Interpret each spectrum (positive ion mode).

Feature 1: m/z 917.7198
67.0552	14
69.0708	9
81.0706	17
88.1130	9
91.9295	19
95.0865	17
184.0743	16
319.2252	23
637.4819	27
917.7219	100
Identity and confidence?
By mass alone: 95.0865 C7H11+, 88.1130 C5H14N+, 81.0706 C6H9+, 69.0708 C5H9+, 67.0552 C5H7+. RT = 14.8 min

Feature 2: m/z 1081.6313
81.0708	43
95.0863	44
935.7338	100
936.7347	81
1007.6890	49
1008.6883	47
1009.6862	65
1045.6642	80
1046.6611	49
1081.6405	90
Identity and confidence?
Neutral losses: HCl to 1045.6642. By mass alone: 95.0863 C7H11+, 81.0708 C6H9+. RT = 14.8 min

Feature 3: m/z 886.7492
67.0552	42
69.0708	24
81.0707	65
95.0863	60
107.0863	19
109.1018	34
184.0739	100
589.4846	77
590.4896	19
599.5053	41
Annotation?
By mass alone: 109.1018 C8H13+, 107.0863 C8H11+, 95.0863 C7H11+, 81.0707 C6H9+, 69.0708 C5H9+, 67.0552 C5H7+. RT = 14.8 min

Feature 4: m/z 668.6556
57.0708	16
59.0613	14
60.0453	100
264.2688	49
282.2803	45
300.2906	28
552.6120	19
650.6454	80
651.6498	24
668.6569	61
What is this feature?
Likely the lipid Cer 42:0;O3 (C42H85NO4, [M+H]+). Estimated probability 0.72. RT = 14.8 min.
Peaks: 57.0708 C4H9+ | 60.0453 C2H6NO+ | 264.2688 C18H34N+ | 282.2803 C18H36NO+ | 300.2906 C18H38NO2+ | 552.6120 C37H78NO+ (loss of C5H8O3) | 650.6454 C42H84NO3+ (loss of H2O) | 668.6569 C42H86NO4+ precursor

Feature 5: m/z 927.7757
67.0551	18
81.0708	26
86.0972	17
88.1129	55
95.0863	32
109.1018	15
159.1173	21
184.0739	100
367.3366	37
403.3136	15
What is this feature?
By mass alone: 159.1173 C12H15+, 109.1018 C8H13+, 95.0863 C7H11+, 88.1129 C5H14N+, 86.0972 C5H12N+, 81.0708 C6H9+, 67.0551 C5H7+. RT = 14.8 min

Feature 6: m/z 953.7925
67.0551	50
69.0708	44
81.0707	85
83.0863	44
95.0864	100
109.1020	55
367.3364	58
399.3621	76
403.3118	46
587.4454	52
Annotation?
Ion formula probably C59H105N2O7+. This ion alone may not settle the call. Estimated probability 0.87. RT = 14.8 min.
Peaks: 67.0551 C5H7+ | 69.0708 C5H9+ | 81.0707 C6H9+ | 83.0863 C6H11+ | 95.0864 C7H11+ | 109.1020 C8H13+ | 403.3118 C28H39N2+ | 587.4454 C35H59N2O5+

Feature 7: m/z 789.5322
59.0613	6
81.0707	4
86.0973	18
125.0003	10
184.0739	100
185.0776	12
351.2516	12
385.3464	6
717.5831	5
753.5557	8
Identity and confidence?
By mass alone: 86.0973 C5H12N+, 59.0613 C2H7N2+. RT = 14.9 min

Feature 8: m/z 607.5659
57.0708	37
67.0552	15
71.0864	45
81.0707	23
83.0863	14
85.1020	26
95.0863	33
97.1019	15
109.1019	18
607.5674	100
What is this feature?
Ion C39H75O4+, likely [M+H-H2O]+ of C39H76O5; structure open. Likely class: Glycerolipids. Estimated probability 0.88. RT = 14.9 min.
Peaks: 57.0708 C4H9+ | 67.0552 C5H7+ | 71.0864 C5H11+ | 81.0707 C6H9+ | 83.0863 C6H11+ | 85.1020 C6H13+ | 95.0863 C7H11+ | 97.1019 C7H13+ | 109.1019 C8H13+ | 607.5674 C39H75O4+ precursor

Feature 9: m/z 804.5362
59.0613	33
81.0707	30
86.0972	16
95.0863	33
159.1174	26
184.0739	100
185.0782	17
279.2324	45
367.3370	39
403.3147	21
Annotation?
Ion formula probably C42H79NO11P+. A better scan would help confirm this. Estimated probability 0.64. RT = 14.9 min.
Ranked candidates for C42H78NO11P [M+H]+: 8% CCCCC=CCCCCCCCC(=O)OC(COC(=O)CCCCCCC1C(O)CC(O)C1C=CC(O)CCCCC)COP(=O)([O-])OCC[N+](C)(C)C | 6% CCCCC=CCCCCCCCC(=O)OCC(COP(=O)([O-])OCC[N+](C)(C)C)OC(=O)CCCCCCC1C(O)CC(O)C1C=CC(O)CCCCC | 86% not listed
Peaks: 81.0707 C6H9+ | 86.0972 C5H12N+ | 95.0863 C7H11+ | 159.1174 C12H15+ | 279.2324 C18H31O2+ | 367.3370 C27H43+

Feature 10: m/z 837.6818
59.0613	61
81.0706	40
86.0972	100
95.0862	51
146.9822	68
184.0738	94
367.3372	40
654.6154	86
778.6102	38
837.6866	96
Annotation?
Ion formula probably C47H95N2NaO6P+. Likely class: Sphingolipids. Estimated probability 0.88. RT = 14.9 min.
Peaks: 59.0613 C2H7N2+ | 81.0706 C6H9+ | 86.0972 C5H12N+ | 95.0862 C7H11+ | 146.9822 C2H5NaO4P+ | 778.6102 C44H86NNaO6P+ (loss of C3H9N) | 837.6866 C47H95N2NaO6P+ precursor

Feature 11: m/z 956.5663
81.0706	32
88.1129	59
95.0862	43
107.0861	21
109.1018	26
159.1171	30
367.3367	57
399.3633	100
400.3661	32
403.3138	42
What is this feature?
By mass alone: 109.1018 C8H13+, 107.0861 C8H11+, 95.0862 C7H11+, 88.1129 C5H14N+, 81.0706 C6H9+. RT = 14.9 min

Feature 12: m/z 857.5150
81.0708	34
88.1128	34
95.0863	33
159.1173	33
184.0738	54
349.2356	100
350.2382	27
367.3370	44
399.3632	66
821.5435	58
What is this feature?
Neutral losses: HCl to 821.5435. By mass alone: 159.1173 C12H15+, 95.0863 C7H11+, 88.1128 C5H14N+, 81.0708 C6H9+. RT = 14.9 min

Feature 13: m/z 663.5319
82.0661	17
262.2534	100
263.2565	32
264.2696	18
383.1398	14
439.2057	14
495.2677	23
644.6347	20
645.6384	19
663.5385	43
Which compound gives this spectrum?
The ion is C39H76KO5+. This ion alone may not settle the call. Much of the strong signal is not assigned to this ion. RT = 14.9 min

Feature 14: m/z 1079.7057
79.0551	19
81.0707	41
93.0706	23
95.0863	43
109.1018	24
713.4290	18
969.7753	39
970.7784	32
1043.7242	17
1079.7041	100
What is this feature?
By mass alone: 109.1018 C8H13+, 95.0863 C7H11+, 93.0706 C7H9+, 81.0707 C6H9+, 79.0551 C6H7+. RT = 14.9 min

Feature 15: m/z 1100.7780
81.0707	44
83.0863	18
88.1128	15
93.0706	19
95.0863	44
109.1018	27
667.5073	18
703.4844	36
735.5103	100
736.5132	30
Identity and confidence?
By mass alone: 109.1018 C8H13+, 95.0863 C7H11+, 93.0706 C7H9+, 88.1128 C5H14N+, 83.0863 C6H11+, 81.0707 C6H9+. RT = 14.9 min

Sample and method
Sample origin: Homo sapiens
MS platform: Q-Exactive
Preparation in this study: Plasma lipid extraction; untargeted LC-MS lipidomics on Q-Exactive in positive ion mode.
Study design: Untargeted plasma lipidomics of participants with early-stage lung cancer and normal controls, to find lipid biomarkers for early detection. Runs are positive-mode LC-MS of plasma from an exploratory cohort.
Clinical group: early-stage lung cancer
Material: plasma
Method: positive mode LC-MS, Q-Exactive
Title: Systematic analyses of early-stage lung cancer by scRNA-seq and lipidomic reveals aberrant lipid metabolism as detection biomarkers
